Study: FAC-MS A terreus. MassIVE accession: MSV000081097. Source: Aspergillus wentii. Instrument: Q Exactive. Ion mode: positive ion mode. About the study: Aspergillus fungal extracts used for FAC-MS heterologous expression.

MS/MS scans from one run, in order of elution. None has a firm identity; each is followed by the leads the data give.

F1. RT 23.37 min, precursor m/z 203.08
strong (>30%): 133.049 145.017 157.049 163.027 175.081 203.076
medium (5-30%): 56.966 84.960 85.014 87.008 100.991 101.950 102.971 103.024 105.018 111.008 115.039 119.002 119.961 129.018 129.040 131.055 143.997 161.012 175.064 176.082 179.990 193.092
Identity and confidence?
Low-mass fragments fit 157.049 C7H9O4+, 133.049 C5H9O4+, 129.018 C5H5O4+.

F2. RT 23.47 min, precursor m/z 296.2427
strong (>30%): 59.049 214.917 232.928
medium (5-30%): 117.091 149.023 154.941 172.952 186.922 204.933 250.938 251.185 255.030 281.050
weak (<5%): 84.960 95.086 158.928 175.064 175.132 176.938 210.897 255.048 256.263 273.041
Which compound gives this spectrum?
Low-mass fragments fit 59.049 C3H7O+.

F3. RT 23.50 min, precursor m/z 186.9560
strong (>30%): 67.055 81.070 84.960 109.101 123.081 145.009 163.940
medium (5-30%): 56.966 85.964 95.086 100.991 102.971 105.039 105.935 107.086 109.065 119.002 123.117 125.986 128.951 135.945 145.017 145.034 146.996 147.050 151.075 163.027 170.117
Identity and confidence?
No confident match or formula.

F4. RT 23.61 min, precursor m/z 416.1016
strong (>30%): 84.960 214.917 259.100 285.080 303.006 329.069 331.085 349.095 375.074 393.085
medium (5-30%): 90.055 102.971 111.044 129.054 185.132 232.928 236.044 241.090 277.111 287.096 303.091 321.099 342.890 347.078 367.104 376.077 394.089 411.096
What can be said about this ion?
Low-mass fragments fit 129.054 C6H9O3+, 111.044 C6H7O2+, 90.055 C3H8NO2+.

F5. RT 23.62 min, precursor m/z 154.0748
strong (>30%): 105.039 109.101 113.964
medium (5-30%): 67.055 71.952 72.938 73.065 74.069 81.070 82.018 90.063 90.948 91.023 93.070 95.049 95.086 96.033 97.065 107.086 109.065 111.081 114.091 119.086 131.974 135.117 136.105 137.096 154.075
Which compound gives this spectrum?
Low-mass fragments fit 119.086 C9H11+, 109.065 C7H9O+, 97.065 C6H9O+, 95.049 C6H7O+, 93.070 C7H9+.

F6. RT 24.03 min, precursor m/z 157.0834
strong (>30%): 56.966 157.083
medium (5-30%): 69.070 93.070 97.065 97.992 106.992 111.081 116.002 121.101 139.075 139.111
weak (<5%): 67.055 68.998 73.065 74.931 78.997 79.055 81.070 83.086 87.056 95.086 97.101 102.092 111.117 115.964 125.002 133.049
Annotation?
Low-mass fragments fit 87.056 C3H7N2O+.

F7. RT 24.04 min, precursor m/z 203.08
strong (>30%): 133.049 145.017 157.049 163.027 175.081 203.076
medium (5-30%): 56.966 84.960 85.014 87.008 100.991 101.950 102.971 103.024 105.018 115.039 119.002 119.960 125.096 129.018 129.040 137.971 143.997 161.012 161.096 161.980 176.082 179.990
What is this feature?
Low-mass fragments fit 157.049 C7H9O4+, 133.049 C5H9O4+, 129.018 C5H5O4+, 125.096 C8H13O+.

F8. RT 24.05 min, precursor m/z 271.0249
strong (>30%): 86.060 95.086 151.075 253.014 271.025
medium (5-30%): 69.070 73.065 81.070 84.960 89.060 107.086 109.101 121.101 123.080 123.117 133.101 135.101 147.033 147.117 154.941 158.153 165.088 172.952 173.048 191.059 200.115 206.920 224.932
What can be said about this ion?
Low-mass fragments fit 151.075 C9H11O2+.

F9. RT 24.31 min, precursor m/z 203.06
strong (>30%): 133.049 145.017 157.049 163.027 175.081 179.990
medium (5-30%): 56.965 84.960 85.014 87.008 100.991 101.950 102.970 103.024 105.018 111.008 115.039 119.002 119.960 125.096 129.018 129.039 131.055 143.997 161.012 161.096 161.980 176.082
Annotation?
Low-mass fragments fit 125.096 C8H13O+.

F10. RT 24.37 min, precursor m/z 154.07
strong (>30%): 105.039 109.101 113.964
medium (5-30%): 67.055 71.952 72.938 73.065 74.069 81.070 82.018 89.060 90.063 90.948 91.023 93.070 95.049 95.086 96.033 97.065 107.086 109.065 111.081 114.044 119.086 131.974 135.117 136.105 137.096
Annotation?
Low-mass fragments fit 107.086 C8H11+, 95.086 C7H11+, 93.070 C7H9+, 89.060 C4H9O2+.

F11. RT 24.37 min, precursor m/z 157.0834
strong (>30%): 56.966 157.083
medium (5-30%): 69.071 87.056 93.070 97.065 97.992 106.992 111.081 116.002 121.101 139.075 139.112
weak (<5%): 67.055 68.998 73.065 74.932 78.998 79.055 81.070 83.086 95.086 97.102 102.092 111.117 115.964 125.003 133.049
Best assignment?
Unknown.

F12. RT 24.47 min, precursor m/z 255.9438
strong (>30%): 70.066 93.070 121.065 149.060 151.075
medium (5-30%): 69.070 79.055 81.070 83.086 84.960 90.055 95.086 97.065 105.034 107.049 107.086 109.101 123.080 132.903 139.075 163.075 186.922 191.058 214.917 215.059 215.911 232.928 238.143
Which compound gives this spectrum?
Unassigned.

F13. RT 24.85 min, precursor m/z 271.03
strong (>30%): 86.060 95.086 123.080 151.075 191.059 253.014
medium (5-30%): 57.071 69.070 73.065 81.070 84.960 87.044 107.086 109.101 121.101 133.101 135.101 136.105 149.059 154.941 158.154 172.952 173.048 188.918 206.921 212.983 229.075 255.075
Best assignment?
No annotation.

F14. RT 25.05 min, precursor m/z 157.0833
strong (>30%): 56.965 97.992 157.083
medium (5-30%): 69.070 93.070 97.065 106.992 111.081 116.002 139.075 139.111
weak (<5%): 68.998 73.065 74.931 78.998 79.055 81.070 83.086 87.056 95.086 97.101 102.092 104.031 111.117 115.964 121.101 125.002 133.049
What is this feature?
Low-mass fragments fit 87.056 C3H7N2O+.

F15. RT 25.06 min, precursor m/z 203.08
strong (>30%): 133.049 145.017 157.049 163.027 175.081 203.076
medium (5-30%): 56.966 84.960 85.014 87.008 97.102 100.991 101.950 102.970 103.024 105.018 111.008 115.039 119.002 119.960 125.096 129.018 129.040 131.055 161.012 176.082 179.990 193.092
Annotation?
Low-mass fragments fit 157.049 C7H9O4+, 133.049 C5H9O4+, 129.018 C5H5O4+, 125.096 C8H13O+.

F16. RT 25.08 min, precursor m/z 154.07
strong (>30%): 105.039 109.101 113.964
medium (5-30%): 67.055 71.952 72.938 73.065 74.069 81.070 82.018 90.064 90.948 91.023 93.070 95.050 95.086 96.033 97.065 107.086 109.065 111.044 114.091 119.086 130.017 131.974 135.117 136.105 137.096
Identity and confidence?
Low-mass fragments fit 107.086 C8H11+, 95.086 C7H11+.

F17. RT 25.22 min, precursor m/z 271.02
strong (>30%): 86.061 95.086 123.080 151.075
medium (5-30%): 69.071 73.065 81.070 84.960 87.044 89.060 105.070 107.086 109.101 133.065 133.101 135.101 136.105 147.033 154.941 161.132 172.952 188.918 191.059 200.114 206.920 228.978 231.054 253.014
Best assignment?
Low-mass fragments fit 89.060 C4H9O2+.

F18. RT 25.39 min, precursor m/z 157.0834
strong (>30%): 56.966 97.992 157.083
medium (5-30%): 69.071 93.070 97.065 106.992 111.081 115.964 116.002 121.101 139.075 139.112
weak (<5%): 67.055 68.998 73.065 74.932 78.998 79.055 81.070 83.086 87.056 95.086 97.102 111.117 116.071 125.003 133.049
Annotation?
Unassigned.

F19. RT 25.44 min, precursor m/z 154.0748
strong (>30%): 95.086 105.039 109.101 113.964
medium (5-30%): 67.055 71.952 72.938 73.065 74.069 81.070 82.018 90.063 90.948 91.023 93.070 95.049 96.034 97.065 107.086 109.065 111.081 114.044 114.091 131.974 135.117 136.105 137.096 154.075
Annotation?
Low-mass fragments fit 109.065 C7H9O+, 97.065 C6H9O+, 95.049 C6H7O+, 93.070 C7H9+.
